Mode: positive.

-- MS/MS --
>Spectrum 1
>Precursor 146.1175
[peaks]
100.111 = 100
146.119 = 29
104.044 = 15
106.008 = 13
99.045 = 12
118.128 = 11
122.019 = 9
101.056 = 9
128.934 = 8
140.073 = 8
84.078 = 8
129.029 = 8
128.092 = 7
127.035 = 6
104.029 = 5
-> Tentative composition C7H16NO2+. RT 0.7 min.

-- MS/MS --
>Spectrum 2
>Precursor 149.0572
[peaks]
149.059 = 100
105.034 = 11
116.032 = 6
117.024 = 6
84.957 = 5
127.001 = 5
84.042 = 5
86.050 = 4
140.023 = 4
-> Tentative composition C7H10NaO2+. A better scan would help confirm this. RT 1.2 min.

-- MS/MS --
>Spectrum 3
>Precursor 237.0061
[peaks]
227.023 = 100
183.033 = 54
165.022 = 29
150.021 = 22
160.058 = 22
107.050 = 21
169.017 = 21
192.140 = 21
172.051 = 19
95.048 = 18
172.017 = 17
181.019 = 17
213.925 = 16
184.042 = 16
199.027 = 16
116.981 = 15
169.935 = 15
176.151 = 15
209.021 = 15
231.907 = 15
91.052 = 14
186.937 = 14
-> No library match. No formula scored well. RT 1.4 min.

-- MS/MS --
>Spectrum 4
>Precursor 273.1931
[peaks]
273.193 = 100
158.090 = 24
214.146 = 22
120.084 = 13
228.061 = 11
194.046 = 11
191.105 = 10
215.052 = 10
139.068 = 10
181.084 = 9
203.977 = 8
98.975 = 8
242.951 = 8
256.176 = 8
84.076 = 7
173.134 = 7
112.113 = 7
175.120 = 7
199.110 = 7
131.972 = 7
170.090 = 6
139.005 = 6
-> Tentative composition C12H25N4O3+. A better scan would help confirm this. RT 2.0 min.

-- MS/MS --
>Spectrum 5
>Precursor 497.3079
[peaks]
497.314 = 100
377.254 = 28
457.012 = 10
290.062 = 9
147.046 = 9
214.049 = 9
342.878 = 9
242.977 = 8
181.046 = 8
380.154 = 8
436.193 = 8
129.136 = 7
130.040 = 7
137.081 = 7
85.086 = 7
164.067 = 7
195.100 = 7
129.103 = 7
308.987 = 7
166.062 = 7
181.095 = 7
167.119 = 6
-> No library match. No formula scored well. Low-mass fragments fit 167.119 C9H15N2O+, 130.040 C7H4N3+, 129.103 C6H13N2O+. RT 2.1 min.

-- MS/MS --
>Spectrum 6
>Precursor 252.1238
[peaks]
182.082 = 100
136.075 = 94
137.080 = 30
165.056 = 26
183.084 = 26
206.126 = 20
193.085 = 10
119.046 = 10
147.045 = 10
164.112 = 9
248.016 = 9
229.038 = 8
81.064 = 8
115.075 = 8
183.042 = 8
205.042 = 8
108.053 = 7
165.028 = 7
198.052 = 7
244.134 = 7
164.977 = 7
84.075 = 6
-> C13H18NO4+; most likely C13H17NO4 as [M+H]+. No structure assigned. (p = 0.82). RT 2.4 min.
Candidates for C13H17NO4 [M+H]+, with the chance of each: Tyr-C4:0, CCCC(=O)NC(Cc1ccc(O)cc1)C(=O)O 0.34 | CC(C)C(=O)NC(Cc1ccc(O)cc1)C(=O)O 0.08 | not listed 0.58
Peaks: m/z 193.085 C11H13O3+ (C2H5NO lost) | m/z 182.082 C9H12NO3+ (C4H6O lost) | m/z 165.056 C9H9O3+ (C4H9NO lost) | m/z 147.045 C9H7O2+ | m/z 136.075 C8H10NO+ | m/z 115.075 C6H11O2+

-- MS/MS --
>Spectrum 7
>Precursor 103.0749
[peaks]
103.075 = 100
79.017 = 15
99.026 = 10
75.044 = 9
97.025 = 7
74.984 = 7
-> Composition C5H11O2+; not identified further. A better scan would help confirm this. RT 2.4 min.

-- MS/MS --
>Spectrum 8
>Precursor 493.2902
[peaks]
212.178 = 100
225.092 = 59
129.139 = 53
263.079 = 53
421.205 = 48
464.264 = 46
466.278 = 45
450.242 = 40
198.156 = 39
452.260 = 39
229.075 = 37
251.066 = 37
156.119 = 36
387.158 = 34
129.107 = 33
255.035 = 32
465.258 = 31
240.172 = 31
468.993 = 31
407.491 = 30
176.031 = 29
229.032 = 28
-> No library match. No formula scored well. Neutral losses: HCN to 466.278, C2H4 to 465.258. Low-mass fragments fit 129.139 C7H17N2+. RT 2.4 min.

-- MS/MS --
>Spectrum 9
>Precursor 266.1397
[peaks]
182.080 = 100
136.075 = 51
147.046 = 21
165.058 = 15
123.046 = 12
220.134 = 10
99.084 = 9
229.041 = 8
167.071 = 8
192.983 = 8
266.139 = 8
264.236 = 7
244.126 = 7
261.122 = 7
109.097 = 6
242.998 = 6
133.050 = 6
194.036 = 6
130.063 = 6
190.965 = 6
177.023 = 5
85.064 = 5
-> Composition C14H20NO4+; not identified further. RT 2.8 min.

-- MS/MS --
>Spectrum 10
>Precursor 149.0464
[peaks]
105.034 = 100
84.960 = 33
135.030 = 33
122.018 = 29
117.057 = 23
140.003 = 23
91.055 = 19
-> Tentative composition C6H5N4O+. A better scan would help confirm this. RT 2.9 min.

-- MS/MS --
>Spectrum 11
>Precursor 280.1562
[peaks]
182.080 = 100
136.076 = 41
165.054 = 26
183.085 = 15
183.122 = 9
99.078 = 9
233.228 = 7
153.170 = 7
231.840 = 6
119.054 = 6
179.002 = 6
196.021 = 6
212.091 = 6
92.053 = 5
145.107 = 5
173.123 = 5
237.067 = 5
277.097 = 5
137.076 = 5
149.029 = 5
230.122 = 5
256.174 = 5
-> Tentative composition C15H22NO4+. RT 3.3 min.

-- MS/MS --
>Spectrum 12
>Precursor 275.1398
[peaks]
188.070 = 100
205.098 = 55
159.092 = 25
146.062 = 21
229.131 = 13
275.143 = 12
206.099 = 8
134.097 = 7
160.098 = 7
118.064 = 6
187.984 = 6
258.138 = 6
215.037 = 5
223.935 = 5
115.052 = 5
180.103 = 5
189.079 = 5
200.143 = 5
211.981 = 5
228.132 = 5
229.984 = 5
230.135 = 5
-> C15H19N2O3+; most likely C15H18N2O3 as [M+H]+. No structure assigned. RT 3.4 min.

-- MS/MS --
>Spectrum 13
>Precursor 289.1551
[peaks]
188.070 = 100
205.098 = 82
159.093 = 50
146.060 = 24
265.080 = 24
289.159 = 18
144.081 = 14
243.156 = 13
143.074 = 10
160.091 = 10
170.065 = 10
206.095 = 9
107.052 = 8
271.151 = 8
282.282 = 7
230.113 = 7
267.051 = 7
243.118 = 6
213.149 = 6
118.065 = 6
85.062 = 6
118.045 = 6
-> [M+H]+ of C16H20N2O3; probably Trp-C5:0, CCCCC(=O)NC(Cc1c[nH]c2ccccc12)C(=O)O or a near isomer. (p = 0.74). RT 3.7 min.
Candidates for C16H20N2O3 [M+H]+, with the chance of each: Trp-C5:0, CCCCC(=O)NC(Cc1c[nH]c2ccccc12)C(=O)O 0.41 | 3-(1H-indol-3-yl)-2-(3-methylbutanoylamino)propanoic acid, CC(C)CC(=O)NC(Cc1c[nH]c2ccccc12)C(=O)O (in silico) 0.07 | N-(2-methylbutanoyl)-tryptophan, CCC(C)C(=O)NC(Cc1c[nH]c2ccccc12)C(=O)O 0.07 | not listed 0.45
Peaks: m/z 289.159 precursor | m/z 205.098 C11H13N2O2+ (C5H8O lost) | m/z 188.070 C11H10NO2+ | m/z 146.060 C9H8NO+ | m/z 144.081 C10H10N+ | m/z 118.065 C8H8N+

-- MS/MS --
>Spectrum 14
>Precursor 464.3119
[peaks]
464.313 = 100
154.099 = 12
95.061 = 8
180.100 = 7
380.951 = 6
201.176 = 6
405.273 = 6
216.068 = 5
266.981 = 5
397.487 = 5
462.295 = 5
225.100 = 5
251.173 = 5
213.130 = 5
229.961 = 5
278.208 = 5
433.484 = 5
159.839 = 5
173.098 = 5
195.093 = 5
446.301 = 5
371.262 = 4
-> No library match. No formula scored well. Neutral losses: H2O to 446.301. Low-mass fragments fit 95.061 C5H7N2+. RT 3.9 min.

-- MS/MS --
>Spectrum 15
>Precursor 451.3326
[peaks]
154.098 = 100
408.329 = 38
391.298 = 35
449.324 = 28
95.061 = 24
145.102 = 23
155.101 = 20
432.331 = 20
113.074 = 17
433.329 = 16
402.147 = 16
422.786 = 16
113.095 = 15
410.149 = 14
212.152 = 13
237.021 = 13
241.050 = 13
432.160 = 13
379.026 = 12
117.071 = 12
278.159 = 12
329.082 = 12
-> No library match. No formula scored well. Neutral losses: HNCO to 408.329. Low-mass fragments fit 145.102 C11H13+, 117.071 C9H9+, 95.061 C5H7N2+. RT 4.2 min.

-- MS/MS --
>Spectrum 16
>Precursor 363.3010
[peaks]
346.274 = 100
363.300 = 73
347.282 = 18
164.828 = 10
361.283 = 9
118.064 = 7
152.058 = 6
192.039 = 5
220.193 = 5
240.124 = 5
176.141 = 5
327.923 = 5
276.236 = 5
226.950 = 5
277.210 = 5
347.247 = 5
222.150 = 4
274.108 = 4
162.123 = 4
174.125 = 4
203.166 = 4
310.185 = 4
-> C22H39N2O2+; most likely C22H38N2O2 as [M+H]+. No structure assigned. (p = 0.77). RT 4.4 min.
Peaks: m/z 363.300 precursor | m/z 347.282 C22H37NO2+• | m/z 346.274 C22H36NO2+ (NH3 lost) | m/z 222.150 C13H20NO2+

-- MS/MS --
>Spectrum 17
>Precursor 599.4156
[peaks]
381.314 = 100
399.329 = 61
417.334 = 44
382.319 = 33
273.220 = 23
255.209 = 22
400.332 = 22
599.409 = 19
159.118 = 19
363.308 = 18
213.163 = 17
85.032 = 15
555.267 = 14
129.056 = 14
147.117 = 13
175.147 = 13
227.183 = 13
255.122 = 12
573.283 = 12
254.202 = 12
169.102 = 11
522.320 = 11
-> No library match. No formula scored well. Low-mass fragments fit 169.102 C13H13+, 159.118 C12H15+, 147.117 C11H15+. RT 4.5 min.

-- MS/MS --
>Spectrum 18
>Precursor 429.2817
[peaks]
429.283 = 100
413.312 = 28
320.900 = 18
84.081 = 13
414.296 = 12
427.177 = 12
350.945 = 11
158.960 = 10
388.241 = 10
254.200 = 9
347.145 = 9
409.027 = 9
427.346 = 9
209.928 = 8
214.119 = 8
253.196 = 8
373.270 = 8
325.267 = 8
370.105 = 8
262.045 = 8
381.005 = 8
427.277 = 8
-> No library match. No formula scored well. Low-mass fragments fit 84.081 C5H10N+. Possible markers: 84.081 (lysine or pipecolate immonium). RT 4.8 min.

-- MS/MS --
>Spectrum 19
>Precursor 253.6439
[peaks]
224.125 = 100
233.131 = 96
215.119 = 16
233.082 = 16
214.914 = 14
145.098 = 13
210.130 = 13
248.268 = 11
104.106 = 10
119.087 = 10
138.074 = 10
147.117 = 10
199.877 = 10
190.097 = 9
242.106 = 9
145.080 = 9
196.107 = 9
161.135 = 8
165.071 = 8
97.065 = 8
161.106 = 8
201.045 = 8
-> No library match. No formula scored well. RT 4.9 min.

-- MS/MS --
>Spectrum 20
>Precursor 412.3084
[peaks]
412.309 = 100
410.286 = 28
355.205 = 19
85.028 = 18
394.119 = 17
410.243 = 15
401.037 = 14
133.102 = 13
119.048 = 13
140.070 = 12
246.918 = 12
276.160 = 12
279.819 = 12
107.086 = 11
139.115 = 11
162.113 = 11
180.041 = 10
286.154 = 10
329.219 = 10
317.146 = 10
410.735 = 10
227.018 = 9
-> Tentative composition C23H42NO5+. A better scan would help confirm this. RT 4.9 min.

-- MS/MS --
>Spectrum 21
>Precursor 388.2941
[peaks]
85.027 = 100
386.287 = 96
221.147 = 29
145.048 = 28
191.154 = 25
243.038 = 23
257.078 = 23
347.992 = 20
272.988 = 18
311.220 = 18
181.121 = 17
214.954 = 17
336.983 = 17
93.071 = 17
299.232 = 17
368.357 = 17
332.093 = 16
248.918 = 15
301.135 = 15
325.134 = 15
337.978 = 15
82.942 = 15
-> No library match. No formula scored well. RT 5.1 min.

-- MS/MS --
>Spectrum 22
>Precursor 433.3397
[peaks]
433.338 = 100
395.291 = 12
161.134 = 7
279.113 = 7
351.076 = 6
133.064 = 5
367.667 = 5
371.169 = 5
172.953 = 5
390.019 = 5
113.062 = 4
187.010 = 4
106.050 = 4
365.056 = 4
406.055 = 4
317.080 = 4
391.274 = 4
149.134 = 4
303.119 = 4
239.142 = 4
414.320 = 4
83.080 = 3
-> Tentative composition C24H46N2NaO3+. Another ion of the same compound would help confirm this. RT 5.4 min.

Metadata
Source: Homo sapiens
Instrument: impact
This injection: extract: ethanol-water (9:1); method: C18 reverse phase, ESI positive, Maxis Impact HD; clinical group: healthy; time: day 0; material: feces
Project: Malawi Legume Study
